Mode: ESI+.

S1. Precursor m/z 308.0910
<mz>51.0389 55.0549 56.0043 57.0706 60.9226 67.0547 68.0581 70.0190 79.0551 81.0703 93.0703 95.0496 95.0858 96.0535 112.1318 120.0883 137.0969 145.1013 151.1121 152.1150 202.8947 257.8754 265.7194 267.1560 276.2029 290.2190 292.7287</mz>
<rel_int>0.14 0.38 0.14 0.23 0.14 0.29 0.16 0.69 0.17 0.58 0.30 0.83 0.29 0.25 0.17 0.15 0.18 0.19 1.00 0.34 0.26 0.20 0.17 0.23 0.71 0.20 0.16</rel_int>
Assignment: Tentative composition C16H15NNaO4+. Another ion of the same compound would help confirm this. Eluted at 6.1 min.

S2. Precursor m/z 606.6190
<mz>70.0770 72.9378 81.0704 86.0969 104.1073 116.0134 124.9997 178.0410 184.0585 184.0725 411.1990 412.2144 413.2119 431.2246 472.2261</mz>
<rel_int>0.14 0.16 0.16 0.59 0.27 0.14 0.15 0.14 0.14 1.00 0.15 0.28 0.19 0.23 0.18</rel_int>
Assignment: Small ions: 104.1073 C5H14NO+, 86.0969 C5H12N+, 81.0704 C6H9+. Possible markers: 104.1073 (choline). No formula scored well. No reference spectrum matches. Eluted at 6.0 min.

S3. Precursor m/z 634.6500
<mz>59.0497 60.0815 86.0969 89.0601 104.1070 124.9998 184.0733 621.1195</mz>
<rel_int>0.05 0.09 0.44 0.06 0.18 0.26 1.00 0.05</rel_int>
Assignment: Small ions: 104.1070 C5H14NO+, 89.0601 C4H9O2+, 86.0969 C5H12N+, 60.0815 C3H10N+. Possible markers: 104.1070 (choline). No formula scored well. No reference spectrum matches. Eluted at 6.1 min.

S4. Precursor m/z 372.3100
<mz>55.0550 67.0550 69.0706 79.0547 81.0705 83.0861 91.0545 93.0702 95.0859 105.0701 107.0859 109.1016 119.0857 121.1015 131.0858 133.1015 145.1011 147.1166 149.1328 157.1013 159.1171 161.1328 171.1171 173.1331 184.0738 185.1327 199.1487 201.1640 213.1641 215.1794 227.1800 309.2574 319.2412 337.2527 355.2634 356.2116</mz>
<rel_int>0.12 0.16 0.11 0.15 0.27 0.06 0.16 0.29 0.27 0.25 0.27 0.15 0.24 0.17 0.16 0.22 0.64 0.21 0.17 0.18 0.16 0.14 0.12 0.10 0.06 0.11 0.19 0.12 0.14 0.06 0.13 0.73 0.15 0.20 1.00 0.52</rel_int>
<assignment>"C4H7+" "C5H7+" "C5H9+" "C6H7+" "C6H9+" "C6H11+" "C7H7+" "C7H9+" "C7H11+" "C8H9+" "C8H11+" "C8H13+" "C9H11+" "C9H13+" "C10H11+" "C10H13+" "C11H13+" "C11H15+" "C11H17+" "C12H13+" "C12H15+" "C12H17+" "C13H15+" "C13H17+" "" "C14H17+" "C15H19+" "C15H21+" "" "" "" "" "" "" "" ""</assignment>
Assignment: Tentative composition C21H42NO4+. This scan alone may not settle the call. Eluted at 6.0 min.

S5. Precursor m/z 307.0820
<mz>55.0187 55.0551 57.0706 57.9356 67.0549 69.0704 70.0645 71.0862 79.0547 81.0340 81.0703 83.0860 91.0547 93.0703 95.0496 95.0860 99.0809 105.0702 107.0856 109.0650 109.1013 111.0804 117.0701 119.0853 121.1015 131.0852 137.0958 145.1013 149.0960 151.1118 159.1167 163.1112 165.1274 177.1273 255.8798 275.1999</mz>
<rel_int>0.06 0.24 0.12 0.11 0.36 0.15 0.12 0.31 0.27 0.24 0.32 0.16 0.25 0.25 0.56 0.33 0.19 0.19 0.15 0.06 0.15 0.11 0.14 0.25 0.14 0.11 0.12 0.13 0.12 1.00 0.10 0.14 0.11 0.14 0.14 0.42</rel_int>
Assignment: Small ions: 121.1015 C9H13+, 117.0701 C9H9+, 109.1013 C8H13+, 107.0856 C8H11+, 105.0702 C8H9+, 95.0860 C7H11+, 93.0703 C7H9+, 91.0547 C7H7+, 83.0860 C6H11+, 81.0703 C6H9+, 79.0547 C6H7+, 71.0862 C5H11+, 70.0645 C4H8N+, 69.0704 C5H9+, 67.0549 C5H7+, 57.0706 C4H9+, 55.0551 C4H7+, 55.0187 C3H3O+. Possible markers: 91.0547 (benzyl or tropylium). No formula scored well. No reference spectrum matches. Eluted at 6.1 min.

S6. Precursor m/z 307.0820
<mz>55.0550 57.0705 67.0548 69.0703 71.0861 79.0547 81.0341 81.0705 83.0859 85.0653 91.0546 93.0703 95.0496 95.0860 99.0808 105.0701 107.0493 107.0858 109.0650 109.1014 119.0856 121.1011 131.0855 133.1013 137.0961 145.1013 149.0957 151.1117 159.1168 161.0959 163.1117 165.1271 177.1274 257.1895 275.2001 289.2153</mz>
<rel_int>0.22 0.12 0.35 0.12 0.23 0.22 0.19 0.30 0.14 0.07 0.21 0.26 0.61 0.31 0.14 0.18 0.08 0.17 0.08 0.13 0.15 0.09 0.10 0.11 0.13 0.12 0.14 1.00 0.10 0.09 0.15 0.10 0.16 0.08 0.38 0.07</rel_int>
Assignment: Small ions: 145.1013 C11H13+, 119.0856 C9H11+, 109.1014 C8H13+, 107.0858 C8H11+, 105.0701 C8H9+, 95.0860 C7H11+, 93.0703 C7H9+, 91.0546 C7H7+, 83.0859 C6H11+, 81.0705 C6H9+, 79.0547 C6H7+, 71.0861 C5H11+, 69.0703 C5H9+, 67.0548 C5H7+, 57.0705 C4H9+, 55.0550 C4H7+. Possible markers: 91.0546 (benzyl or tropylium). No formula scored well. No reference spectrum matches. Eluted at 6.0 min.

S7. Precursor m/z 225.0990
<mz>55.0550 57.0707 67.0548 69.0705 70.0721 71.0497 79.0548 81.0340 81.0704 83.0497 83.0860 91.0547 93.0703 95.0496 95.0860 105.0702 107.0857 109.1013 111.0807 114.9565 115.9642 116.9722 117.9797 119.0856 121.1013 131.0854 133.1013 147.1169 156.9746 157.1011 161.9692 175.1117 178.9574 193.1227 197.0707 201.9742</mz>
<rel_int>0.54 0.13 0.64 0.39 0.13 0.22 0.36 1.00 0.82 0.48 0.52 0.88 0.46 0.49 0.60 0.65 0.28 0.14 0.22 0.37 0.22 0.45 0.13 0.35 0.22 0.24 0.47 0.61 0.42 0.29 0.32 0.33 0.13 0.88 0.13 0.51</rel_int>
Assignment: Likely inorganic or metal-containing ion. This scan alone may not settle the call. Eluted at 6.0 min.

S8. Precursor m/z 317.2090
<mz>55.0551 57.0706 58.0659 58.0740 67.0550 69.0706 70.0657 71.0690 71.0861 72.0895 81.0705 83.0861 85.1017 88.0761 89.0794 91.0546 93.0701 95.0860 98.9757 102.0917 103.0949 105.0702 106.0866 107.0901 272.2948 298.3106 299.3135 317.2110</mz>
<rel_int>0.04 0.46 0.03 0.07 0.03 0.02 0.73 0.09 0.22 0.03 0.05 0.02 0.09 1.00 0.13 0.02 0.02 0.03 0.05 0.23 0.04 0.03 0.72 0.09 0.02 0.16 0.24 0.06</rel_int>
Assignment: Small ions: 106.0866 C4H12NO2+, 88.0761 C4H10NO+, 85.1017 C6H13+, 71.0861 C5H11+, 70.0657 C4H8N+, 57.0706 C4H9+. Possible markers: 70.0657 (proline immonium). No formula scored well. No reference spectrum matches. Eluted at 6.1 min.

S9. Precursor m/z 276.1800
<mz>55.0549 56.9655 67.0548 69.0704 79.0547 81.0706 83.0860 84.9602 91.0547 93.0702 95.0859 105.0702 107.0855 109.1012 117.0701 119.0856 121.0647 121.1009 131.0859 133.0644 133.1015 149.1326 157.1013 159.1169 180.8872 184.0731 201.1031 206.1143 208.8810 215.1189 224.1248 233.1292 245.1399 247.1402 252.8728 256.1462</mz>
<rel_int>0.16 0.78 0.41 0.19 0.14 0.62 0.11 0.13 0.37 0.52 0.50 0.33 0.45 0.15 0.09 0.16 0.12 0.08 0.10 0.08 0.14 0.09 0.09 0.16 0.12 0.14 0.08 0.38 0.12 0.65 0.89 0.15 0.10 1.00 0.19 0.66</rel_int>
<assignment>"C4H7+" "" "C5H7+" "C5H9+" "C6H7+" "C6H9+" "C6H11+" "" "C7H7+" "C7H9+" "C7H11+" "C8H9+" "C8H11+" "C8H13+" "C9H9+" "C9H11+" "C8H9O+" "C9H13+" "C10H11+" "C9H9O+" "C10H13+" "C11H17+" "C12H13+" "C12H15+" "" "" "" "" "" "" "" "" "C12H21O5+ (CH5N lost)" "" "" ""</assignment>
Assignment: Tentative composition C13H26NO5+. This scan alone may not settle the call. Eluted at 6.0 min.

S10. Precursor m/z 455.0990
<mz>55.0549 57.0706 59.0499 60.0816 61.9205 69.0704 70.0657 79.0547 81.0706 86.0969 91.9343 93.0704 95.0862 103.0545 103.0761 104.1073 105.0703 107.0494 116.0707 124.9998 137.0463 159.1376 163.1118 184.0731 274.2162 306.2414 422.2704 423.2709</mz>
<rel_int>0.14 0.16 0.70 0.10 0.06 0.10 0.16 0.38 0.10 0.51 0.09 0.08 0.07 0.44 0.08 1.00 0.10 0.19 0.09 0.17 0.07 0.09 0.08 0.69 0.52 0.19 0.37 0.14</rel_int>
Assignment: Small ions: 116.0707 C5H10NO2+, 105.0703 C8H9+, 104.1073 C5H14NO+, 103.0545 C8H7+, 95.0862 C7H11+, 93.0704 C7H9+, 86.0969 C5H12N+, 81.0706 C6H9+, 79.0547 C6H7+, 70.0657 C4H8N+, 69.0704 C5H9+, 60.0816 C3H10N+, 59.0499 C3H7O+, 57.0706 C4H9+, 55.0549 C4H7+. Possible markers: 104.1073 (choline), 70.0657 (proline immonium). No formula scored well. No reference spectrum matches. Eluted at 6.1 min.

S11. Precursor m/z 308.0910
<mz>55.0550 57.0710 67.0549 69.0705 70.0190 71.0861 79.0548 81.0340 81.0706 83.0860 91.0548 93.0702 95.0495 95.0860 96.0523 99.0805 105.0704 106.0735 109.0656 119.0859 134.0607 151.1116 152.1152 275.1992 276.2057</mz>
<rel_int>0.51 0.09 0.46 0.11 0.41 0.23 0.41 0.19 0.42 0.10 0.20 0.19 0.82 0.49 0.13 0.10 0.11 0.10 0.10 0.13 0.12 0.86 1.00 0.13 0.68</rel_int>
<assignment>"C4H7+" "C4H9+" "C5H7+" "C5H9+" "" "" "C6H7+" "C5H5O+" "C6H9+" "C6H11+" "C7H7+" "C7H9+" "C6H7O+" "C7H11+" "" "C6H11O+" "C8H9+" "" "C7H9O+" "C9H11+" "C8H8NO+" "" "" "" ""</assignment>
Assignment: Tentative composition C16H15NNaO4+. Another ion of the same compound would help confirm this. Eluted at 6.0 min.

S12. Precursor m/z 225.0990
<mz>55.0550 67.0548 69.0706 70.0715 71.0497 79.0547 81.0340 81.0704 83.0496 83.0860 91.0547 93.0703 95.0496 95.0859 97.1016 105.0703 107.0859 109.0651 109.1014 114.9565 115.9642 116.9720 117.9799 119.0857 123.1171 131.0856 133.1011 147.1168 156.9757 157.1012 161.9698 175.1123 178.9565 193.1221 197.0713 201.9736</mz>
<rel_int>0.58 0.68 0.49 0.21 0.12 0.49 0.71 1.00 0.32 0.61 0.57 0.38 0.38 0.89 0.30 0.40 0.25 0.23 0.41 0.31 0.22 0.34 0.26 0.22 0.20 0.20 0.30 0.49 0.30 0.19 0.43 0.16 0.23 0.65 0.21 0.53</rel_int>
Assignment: Likely inorganic or metal-containing ion. This scan alone may not settle the call. Eluted at 6.1 min.

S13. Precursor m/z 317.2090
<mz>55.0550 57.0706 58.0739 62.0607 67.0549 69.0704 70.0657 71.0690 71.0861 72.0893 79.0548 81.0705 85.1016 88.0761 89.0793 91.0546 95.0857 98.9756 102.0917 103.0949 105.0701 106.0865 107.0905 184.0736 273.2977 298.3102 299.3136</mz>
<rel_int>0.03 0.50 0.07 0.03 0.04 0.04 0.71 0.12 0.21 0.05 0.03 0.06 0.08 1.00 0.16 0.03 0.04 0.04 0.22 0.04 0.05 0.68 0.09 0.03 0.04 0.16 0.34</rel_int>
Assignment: Small ions: 106.0865 C4H12NO2+, 88.0761 C4H10NO+, 85.1016 C6H13+, 81.0705 C6H9+, 71.0861 C5H11+, 70.0657 C4H8N+, 57.0706 C4H9+. Possible markers: 70.0657 (proline immonium). No formula scored well. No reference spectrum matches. Eluted at 6.1 min.

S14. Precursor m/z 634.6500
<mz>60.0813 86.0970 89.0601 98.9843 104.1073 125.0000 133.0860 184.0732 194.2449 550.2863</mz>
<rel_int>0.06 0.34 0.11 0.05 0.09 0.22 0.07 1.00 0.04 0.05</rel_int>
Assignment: Small ions: 104.1073 C5H14NO+, 89.0601 C4H9O2+, 86.0970 C5H12N+, 60.0813 C3H10N+. No formula scored well. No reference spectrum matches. Eluted at 6.0 min.

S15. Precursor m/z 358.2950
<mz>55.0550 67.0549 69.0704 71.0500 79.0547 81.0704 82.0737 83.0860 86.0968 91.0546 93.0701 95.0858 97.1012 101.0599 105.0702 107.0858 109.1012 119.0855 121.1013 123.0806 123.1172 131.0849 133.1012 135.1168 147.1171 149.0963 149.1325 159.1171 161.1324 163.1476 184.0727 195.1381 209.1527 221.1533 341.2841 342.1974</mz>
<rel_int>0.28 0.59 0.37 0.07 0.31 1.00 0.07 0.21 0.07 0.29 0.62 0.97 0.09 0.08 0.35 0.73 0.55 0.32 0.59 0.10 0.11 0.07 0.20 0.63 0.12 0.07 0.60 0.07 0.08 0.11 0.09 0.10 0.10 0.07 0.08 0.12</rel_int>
<assignment>"C4H7+" "C5H7+" "C5H9+" "C4H7O+" "C6H7+" "C6H9+" "" "C6H11+" "C5H12N+" "C7H7+" "C7H9+" "C7H11+" "C7H13+" "C5H9O2+" "C8H9+" "C8H11+" "C8H13+" "C9H11+" "C9H13+" "C8H11O+" "C9H15+" "C10H11+" "C10H13+" "C10H15+" "C11H15+" "C10H13O+" "C11H17+" "C12H15+" "C12H17+" "C12H19+" "" "C12H19O2+" "" "" "" ""</assignment>
Assignment: Tentative composition C20H40NO4+. This scan alone may not settle the call. Eluted at 6.1 min.

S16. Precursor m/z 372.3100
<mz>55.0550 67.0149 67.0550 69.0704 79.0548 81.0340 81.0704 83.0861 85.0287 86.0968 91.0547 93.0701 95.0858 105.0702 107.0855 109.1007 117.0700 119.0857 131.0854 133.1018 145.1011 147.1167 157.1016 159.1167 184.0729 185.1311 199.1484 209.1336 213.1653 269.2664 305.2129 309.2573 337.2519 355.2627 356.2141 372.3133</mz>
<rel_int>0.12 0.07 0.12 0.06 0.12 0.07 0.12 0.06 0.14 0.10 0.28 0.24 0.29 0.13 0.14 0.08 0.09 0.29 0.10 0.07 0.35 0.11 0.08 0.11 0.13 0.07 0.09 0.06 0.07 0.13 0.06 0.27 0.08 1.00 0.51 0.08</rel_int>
<assignment>"C4H7+" "" "C5H7+" "C5H9+" "C6H7+" "C5H5O+" "C6H9+" "C6H11+" "C4H5O2+" "C5H12N+" "C7H7+" "C7H9+" "C7H11+" "C8H9+" "C8H11+" "C8H13+" "C9H9+" "C9H11+" "C10H11+" "C10H13+" "C11H13+" "C11H15+" "C12H13+" "C12H15+" "" "" "C15H19+" "" "" "" "" "" "" "" "" "C21H42NO4+ (precursor)"</assignment>
Assignment: Tentative composition C21H42NO4+. Eluted at 6.1 min.

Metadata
Organism or sample type: Papio
Mass spectrometer: Q Exactive
Preparation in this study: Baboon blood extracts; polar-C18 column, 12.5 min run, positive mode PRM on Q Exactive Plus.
Material: blood
Method: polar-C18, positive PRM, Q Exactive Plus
Dataset: Massive UTEP BB Pos PRM 04192019
